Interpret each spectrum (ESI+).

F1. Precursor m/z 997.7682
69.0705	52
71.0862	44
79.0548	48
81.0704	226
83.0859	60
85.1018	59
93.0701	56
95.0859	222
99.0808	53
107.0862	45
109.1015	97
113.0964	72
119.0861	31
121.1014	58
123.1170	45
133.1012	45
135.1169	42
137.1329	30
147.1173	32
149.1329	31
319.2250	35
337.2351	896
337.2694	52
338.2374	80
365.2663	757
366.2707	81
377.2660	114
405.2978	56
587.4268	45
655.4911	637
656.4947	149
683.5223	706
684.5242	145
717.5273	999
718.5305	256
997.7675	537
Low-mass fragments fit 113.0964 C7H13O+, 109.1015 C8H13+, 99.0808 C6H11O+, 95.0859 C7H11+, 93.0701 C7H9+, 85.1018 C6H13+, 83.0859 C6H11+, 81.0704 C6H9+, 69.0705 C5H9+. Eluted at 10.2 min.

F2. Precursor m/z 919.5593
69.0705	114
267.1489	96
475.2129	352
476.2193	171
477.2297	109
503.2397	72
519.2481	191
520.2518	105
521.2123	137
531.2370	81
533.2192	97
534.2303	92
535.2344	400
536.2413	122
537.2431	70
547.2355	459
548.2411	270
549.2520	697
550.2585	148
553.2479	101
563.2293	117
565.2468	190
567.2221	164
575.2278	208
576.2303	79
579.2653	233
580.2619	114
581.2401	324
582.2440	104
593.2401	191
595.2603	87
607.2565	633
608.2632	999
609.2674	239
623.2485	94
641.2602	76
Low-mass fragments fit 69.0705 C5H9+. Eluted at 10.0 min.

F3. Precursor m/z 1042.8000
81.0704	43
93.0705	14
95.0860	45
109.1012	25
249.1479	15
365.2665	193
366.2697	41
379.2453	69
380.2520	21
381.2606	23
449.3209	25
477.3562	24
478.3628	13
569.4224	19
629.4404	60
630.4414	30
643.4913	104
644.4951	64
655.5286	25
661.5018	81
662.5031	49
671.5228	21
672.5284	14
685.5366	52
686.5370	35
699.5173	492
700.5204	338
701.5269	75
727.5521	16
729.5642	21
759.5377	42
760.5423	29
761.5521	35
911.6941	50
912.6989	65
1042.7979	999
Low-mass fragments fit 109.1012 C8H13+, 95.0860 C7H11+, 81.0704 C6H9+. Eluted at 10.1 min.

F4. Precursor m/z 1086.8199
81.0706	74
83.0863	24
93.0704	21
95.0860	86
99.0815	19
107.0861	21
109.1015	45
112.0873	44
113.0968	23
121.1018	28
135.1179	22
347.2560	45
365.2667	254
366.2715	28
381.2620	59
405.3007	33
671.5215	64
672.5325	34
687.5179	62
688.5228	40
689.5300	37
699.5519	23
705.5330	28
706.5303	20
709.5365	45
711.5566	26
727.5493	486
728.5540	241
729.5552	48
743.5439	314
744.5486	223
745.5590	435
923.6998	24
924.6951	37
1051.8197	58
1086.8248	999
Low-mass fragments fit 112.0873 C5H10N3+, 109.1015 C8H13+, 95.0860 C7H11+. Eluted at 10.1 min.

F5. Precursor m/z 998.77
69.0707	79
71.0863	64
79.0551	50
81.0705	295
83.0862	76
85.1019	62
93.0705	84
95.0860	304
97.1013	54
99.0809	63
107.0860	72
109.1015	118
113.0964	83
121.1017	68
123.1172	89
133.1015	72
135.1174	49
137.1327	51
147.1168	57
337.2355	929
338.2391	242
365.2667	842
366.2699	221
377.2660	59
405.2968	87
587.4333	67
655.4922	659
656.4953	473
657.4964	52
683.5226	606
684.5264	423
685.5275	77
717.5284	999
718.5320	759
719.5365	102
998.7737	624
Low-mass fragments fit 147.1168 C11H15+, 137.1327 C10H17+, 133.1015 C10H13+, 113.0964 C7H13O+, 109.1015 C8H13+, 107.0860 C8H11+, 99.0809 C6H11O+, 97.1013 C7H13+, 95.0860 C7H11+, 93.0705 C7H9+, 85.1019 C6H13+, 83.0862 C6H11+, 81.0705 C6H9+. Eluted at 10.1 min.

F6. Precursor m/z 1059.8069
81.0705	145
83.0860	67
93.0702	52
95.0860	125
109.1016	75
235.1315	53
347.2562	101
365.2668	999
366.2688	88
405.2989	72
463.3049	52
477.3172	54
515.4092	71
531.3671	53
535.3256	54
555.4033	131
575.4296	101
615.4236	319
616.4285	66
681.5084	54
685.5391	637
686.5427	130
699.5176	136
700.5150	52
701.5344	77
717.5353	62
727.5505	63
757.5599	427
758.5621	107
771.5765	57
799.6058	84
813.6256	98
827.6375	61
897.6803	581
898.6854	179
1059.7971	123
Low-mass fragments fit 109.1016 C8H13+, 95.0860 C7H11+, 93.0702 C7H9+, 83.0860 C6H11+, 81.0705 C6H9+. Eluted at 10.1 min.

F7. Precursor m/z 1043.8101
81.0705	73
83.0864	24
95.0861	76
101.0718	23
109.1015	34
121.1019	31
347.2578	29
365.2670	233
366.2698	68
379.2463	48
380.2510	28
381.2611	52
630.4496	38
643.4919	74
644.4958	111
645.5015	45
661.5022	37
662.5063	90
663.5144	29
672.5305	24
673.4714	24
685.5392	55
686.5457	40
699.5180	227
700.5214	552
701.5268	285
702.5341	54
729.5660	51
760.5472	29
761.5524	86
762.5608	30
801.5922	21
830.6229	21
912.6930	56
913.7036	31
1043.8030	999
Low-mass fragments fit 109.1015 C8H13+, 95.0861 C7H11+, 81.0705 C6H9+. Eluted at 10.1 min.

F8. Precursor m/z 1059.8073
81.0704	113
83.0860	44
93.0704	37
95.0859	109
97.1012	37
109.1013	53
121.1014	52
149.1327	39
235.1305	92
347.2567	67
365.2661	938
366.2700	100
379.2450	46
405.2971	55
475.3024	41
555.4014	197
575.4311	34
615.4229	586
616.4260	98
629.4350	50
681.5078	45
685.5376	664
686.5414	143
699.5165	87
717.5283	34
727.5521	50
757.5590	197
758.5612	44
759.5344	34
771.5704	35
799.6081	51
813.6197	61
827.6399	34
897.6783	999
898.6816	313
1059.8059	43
Low-mass fragments fit 109.1013 C8H13+, 95.0859 C7H11+, 81.0704 C6H9+. Eluted at 10.1 min.

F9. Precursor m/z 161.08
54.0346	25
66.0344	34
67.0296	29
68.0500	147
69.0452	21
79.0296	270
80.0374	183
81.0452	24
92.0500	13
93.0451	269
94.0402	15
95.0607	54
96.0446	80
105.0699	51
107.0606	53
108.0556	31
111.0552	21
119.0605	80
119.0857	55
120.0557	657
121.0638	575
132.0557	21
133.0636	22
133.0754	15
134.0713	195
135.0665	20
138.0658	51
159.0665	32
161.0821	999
Low-mass fragments fit 107.0606 C6H7N2+, 96.0446 C5H6NO+, 95.0607 C5H7N2+, 93.0451 C5H5N2+, 79.0296 C4H3N2+, 68.0500 C4H6N+, 66.0344 C4H4N+. Eluted at 10.0 min.

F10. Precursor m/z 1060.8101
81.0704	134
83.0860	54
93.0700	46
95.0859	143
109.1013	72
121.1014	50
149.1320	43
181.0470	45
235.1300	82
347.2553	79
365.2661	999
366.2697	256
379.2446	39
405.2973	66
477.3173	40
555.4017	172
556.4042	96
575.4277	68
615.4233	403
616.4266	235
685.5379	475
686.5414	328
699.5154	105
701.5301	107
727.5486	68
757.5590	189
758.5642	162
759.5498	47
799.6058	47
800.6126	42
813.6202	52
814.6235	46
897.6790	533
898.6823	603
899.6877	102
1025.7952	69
Low-mass fragments fit 109.1013 C8H13+, 95.0859 C7H11+, 83.0860 C6H11+, 81.0704 C6H9+. Eluted at 10.1 min.

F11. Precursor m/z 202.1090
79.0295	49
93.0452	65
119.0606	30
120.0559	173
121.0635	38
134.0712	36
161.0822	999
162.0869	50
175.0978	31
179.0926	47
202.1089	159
Low-mass fragments fit 161.0822 C8H9N4+, 120.0559 C6H6N3+, 93.0452 C5H5N2+. Eluted at 10.0 min.

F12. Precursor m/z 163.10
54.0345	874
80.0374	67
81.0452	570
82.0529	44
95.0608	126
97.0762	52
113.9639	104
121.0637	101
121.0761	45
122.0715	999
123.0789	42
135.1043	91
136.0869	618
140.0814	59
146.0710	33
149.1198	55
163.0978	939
Low-mass fragments fit 95.0608 C5H7N2+, 81.0452 C4H5N2+. Eluted at 10.1 min.

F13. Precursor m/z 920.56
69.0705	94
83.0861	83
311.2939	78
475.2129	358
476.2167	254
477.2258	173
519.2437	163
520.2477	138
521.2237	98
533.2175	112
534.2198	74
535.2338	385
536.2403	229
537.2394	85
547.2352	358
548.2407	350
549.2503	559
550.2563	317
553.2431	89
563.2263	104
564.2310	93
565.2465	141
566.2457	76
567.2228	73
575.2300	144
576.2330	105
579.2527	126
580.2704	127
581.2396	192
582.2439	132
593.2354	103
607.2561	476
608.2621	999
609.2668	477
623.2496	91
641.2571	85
Likely formula C55H74N4O8 ([M+H]+, ion C55H75N4O8+). What was isolated is the M+1 isotope of that ion. (p = 0.73). Eluted at 10.0 min.

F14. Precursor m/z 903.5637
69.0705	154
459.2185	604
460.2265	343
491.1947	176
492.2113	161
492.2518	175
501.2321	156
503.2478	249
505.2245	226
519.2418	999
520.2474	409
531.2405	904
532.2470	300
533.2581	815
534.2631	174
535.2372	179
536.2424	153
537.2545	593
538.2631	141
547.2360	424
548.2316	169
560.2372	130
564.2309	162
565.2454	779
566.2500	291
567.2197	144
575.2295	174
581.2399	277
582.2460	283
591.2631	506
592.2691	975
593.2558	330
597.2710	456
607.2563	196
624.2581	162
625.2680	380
Low-mass fragments fit 69.0705 C5H9+. Eluted at 10.1 min.

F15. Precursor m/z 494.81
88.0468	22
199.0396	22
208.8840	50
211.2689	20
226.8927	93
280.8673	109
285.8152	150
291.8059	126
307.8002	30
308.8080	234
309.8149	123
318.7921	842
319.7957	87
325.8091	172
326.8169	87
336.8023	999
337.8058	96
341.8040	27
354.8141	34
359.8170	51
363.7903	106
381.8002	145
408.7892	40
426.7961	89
Reads as inorganic or metal-containing ion. (p = 0.80). Eluted at 10.2 min.

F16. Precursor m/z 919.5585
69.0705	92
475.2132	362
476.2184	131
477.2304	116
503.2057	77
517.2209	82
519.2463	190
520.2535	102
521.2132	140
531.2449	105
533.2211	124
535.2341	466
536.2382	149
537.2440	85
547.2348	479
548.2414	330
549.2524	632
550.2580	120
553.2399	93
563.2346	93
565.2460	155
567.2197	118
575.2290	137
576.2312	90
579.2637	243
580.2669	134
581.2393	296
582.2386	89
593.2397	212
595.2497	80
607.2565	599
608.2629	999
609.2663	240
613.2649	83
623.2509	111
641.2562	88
Low-mass fragments fit 69.0705 C5H9+. Eluted at 10.1 min.

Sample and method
Organism or sample type: Euphorbiaceae
MS platform: Q-Exactive Plus
Preparation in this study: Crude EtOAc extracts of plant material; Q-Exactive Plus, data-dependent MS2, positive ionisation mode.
Material: plant crude extract
Setting: New Caledonia
Method: Q-Exactive Plus, ddMS2, positive mode
Extract: ethyl acetate
Title: New Caledonian Euphorbiaceae part1
Repository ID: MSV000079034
